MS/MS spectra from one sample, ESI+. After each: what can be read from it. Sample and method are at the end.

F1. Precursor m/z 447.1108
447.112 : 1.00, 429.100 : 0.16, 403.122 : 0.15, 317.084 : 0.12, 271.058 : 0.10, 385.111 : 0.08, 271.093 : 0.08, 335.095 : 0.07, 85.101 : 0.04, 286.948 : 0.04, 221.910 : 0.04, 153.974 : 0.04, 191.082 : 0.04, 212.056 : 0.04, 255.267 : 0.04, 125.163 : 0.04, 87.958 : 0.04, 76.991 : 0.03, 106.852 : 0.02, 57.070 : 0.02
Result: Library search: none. Formula: undetermined. Neutral losses: H2O to 429.100, CO2 to 403.122. Small ions: 85.101 C6H13+, 57.070 C4H9+. Collision energy 15.

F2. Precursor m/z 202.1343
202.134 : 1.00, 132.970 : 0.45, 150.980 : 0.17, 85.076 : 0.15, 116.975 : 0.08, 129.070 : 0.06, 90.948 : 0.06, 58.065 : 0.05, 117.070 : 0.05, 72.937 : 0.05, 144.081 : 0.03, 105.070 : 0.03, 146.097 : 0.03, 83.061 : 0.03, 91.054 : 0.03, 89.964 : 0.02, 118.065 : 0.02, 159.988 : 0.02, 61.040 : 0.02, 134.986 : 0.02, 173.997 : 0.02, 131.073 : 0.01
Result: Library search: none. Formula: undetermined. Small ions: 146.097 C10H12N+, 144.081 C10H10N+, 129.070 C10H9+, 117.070 C9H9+, 105.070 C8H9+, 91.054 C7H7+, 83.061 C4H7N2+, 58.065 C3H8N+. Collision energy 40.

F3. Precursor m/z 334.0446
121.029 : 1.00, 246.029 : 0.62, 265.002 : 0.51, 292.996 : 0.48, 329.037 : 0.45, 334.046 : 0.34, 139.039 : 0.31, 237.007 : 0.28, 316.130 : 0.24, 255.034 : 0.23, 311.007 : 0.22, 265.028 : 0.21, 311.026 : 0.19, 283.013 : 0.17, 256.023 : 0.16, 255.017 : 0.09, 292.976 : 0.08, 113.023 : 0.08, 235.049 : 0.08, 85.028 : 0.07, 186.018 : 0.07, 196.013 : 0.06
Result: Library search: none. Formula: undetermined. Small ions: 139.039 C7H7O3+, 113.023 C5H5O3+, 85.028 C4H5O2+. Collision energy 10.

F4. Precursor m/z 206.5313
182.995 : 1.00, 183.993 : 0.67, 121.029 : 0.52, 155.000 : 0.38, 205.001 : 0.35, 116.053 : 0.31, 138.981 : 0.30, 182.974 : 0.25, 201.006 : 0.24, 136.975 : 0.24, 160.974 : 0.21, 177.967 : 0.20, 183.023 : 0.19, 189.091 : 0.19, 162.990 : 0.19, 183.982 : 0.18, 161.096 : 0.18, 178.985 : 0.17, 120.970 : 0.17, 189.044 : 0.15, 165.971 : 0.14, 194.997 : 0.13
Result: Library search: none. Formula: undetermined. Collision energy 20.

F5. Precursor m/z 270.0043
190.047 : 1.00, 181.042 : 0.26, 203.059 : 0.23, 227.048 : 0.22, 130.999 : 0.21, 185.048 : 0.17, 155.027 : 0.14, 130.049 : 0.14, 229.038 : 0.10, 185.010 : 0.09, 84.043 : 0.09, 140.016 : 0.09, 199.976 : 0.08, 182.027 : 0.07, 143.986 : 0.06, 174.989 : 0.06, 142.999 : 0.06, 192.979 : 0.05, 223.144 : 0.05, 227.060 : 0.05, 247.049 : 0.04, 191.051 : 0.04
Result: Ion formula C8H9NNaO6S+; adduct and structure open. Another ion of the same compound would help confirm this. Much of the strong signal is not assigned to this ion. Collision energy 30.

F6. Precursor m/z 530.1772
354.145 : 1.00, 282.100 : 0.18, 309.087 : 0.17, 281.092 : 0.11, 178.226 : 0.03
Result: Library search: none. Formula candidates: C25H28N3O10+, score 0.24. Neutral losses: C6H8O6 to 354.145. Collision energy 50.

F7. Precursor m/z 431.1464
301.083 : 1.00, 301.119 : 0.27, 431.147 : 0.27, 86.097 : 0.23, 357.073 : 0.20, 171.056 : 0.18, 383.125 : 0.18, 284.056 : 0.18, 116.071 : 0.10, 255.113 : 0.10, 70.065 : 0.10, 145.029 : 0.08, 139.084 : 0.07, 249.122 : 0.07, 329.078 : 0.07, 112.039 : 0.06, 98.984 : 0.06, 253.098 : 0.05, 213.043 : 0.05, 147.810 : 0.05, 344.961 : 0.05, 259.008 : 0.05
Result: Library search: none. Formula: undetermined. Neutral losses: C6H8O6 to 255.113. Small ions: 116.071 C5H10NO2+, 112.039 C5H6NO2+, 86.097 C5H12N+, 70.065 C4H8N+. Commonly read as 86.097 (leucine or isoleucine immonium), though other structures fit. Collision energy 50.

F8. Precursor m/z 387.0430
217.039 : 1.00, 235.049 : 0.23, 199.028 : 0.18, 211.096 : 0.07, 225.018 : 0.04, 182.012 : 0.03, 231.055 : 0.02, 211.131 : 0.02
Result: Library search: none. Formula candidates: C13H15N4O6S2+, score 0.68. If right, neutral C13H14N4O6S2, [M+H]+. Assuming C13H15N4O6S2+: main product ions: 235.049 C6H11N4O4S+, 225.018 C5H9N2O6S+, 217.039 C6H9N4O3S+, 211.096 C11H15O4+. Collision energy 25.

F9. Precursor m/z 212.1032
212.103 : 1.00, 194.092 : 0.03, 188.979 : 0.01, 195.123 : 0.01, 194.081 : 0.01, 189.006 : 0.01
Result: Tentative composition C9H14N3O3+. Collision energy 10.

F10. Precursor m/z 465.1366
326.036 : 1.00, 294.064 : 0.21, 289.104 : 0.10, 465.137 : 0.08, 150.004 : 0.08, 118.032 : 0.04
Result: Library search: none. Formula candidates: C18H29N2O8S2+, score 0.74. Assuming C18H29N2O8S2+: main product ions: 326.036 C10H16NO7S2+, 294.064 C10H16NO7S+. Neutral losses: C6H8O6 to 289.104. Collision energy 20.

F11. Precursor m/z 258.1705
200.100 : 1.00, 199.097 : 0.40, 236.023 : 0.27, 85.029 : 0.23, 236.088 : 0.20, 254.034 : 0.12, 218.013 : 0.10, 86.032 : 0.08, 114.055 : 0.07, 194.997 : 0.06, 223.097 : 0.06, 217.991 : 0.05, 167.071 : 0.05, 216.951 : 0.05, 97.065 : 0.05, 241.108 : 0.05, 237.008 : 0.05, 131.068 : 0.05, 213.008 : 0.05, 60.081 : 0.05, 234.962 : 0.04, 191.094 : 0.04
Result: Tentative composition C13H24NO4+. Much of the strong signal is not assigned to this ion. Collision energy 10.

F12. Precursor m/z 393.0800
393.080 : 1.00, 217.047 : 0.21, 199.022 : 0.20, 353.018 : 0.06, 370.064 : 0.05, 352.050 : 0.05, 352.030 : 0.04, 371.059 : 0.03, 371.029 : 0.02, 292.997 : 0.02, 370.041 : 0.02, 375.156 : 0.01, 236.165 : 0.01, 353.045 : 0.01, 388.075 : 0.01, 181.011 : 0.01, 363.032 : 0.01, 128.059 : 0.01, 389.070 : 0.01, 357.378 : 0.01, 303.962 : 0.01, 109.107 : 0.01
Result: C16H18NaO10+; most likely C16H18O10 as [M+Na]+. No structure assigned. Estimated probability 0.81. Collision energy 10.
Peak formulas, by exact mass: 181.011 = C6H6NaO5+ | 199.022 = C6H8NaO6+ | 217.047 = C10H10NaO4+ | 363.032 = C14H12NaO10+ | 393.080 = C16H18NaO10+ (precursor)

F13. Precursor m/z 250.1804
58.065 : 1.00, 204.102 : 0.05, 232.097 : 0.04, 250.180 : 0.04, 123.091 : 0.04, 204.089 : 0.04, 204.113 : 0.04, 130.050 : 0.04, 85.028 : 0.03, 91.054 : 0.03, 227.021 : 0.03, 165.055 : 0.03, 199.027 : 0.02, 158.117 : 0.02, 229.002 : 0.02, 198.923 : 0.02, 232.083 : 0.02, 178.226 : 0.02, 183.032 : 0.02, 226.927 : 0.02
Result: Ion formula C15H24NO2+; adduct and structure open. A better scan would help confirm this. Estimated probability 0.97. Collision energy 30.
Chance of each structure for C15H23NO2 [M+H]+: N,O-Desmethyltramadol, CN(C)CC1CCCCC1(O)c1cccc(O)c1, p=0.38 | COc1cccc(C2(O)CCCC2CN(C)C)c1, p=0.03 | not listed, p=0.59
Peak formulas, by exact mass: 58.065 = C3H8N+ | 250.180 = C15H24NO2+ (precursor)

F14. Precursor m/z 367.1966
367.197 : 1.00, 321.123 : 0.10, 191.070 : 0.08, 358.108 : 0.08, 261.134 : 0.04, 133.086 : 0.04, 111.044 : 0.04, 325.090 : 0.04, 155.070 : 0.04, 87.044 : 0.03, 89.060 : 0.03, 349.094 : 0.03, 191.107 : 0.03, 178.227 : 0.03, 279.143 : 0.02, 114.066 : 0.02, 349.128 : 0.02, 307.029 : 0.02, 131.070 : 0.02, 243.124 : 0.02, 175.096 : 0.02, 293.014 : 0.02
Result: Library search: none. Formula: undetermined. Small ions: 155.070 C8H11O3+, 133.086 C6H13O3+, 131.070 C6H11O3+, 114.066 C4H8N3O+, 111.044 C6H7O2+, 89.060 C4H9O2+, 87.044 C4H7O2+. Commonly read as 133.086 (polyethylene glycol unit), 89.060 (polyethylene glycol unit), though other structures fit. Collision energy 10.

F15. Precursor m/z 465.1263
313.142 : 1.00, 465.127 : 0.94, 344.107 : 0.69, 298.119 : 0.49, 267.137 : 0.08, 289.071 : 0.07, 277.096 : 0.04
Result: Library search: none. Formula candidates: C20H25N4O5S2+, score 0.44. Collision energy 20.

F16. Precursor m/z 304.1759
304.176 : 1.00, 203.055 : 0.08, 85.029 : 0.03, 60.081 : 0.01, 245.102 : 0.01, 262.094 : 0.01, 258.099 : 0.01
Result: C14H26NO6+; most likely C14H25NO6 as [M+H]+. No structure assigned. Likely class: Fatty Acyls. Estimated probability 0.84. Collision energy 15.
Chance of each structure for C14H25NO6 [M+H]+: CC(C)OC(=O)CCC(=O)OC(CC(=O)[O-])C[N+](C)(C)C (in silico), p=0.16 | CCCOC(=O)CCC(=O)OC(CC(=O)[O-])C[N+](C)(C)C (in silico), p=0.04 | not listed, p=0.80
Peak formulas, by exact mass: 60.081 = C3H10N+ | 85.029 = C4H5O2+ | 203.055 = C8H11O6+ | 245.102 = C11H17O6+ | 304.176 = C14H26NO6+ (precursor)

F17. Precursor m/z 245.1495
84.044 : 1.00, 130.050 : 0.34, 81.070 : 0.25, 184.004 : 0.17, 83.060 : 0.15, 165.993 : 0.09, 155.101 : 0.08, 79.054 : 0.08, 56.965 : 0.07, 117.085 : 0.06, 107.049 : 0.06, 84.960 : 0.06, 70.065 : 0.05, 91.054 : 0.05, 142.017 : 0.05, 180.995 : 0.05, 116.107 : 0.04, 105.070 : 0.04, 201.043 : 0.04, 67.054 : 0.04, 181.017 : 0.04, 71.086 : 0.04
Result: Tentative composition C11H21N2O4+. Likely class: Carboxylic acids and derivatives. Estimated probability 0.57. Collision energy 50.
Peak formulas, by exact mass: 70.065 = C4H8N+ | 79.054 = C6H7+ | 81.070 = C6H9+ | 83.060 = C4H7N2+ | 84.044 = C4H6NO+ | 91.054 = C7H7+ | 105.070 = C8H9+ | 107.049 = C7H7O+ | 116.107 = C6H14NO+ | 130.050 = C5H8NO3+

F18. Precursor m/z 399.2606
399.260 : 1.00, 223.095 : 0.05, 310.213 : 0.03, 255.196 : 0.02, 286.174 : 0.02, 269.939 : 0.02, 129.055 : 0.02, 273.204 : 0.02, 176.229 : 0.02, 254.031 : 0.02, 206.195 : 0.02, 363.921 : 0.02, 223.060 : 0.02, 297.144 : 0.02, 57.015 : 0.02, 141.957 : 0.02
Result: Ion formula C19H35N4O5+; adduct and structure open. A better scan would help confirm this. Collision energy 10.

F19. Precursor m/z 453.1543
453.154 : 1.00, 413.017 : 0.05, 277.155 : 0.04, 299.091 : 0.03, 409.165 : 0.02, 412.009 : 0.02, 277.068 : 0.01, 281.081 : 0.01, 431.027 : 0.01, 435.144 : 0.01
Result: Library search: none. Formula: undetermined. Neutral losses: H2O to 435.144, CO2 to 409.165. Collision energy 10.

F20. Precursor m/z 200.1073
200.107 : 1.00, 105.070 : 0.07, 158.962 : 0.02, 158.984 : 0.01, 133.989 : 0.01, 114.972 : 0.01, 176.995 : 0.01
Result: Tentative composition C13H14NO+. Estimated probability 0.85. Collision energy 10.
Peak formulas, by exact mass: 105.070 = C8H9+ | 200.107 = C13H14NO+ (precursor)

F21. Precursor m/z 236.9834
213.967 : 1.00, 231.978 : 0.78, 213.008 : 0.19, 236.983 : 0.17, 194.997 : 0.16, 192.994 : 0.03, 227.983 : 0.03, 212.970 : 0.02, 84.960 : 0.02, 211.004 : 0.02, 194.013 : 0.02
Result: Reads as inorganic or metal-containing ion. Estimated probability 0.80. Collision energy 20.

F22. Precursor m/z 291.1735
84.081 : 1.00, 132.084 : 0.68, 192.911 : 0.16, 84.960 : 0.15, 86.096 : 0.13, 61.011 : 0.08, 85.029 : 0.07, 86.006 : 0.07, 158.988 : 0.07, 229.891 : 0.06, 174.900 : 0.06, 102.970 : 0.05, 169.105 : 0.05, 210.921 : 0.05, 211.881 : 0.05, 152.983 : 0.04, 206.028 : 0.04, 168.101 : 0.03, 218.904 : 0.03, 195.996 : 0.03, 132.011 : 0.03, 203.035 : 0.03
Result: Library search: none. Formula candidates: C13H27N2O3S+, score 0.22. Small ions: 86.096 C5H12N+, 85.029 C4H5O2+, 84.081 C5H10N+. Commonly read as 84.081 (lysine or pipecolate immonium), though other structures fit. Collision energy 40.

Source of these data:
Source given for the study: Homo sapiens
Data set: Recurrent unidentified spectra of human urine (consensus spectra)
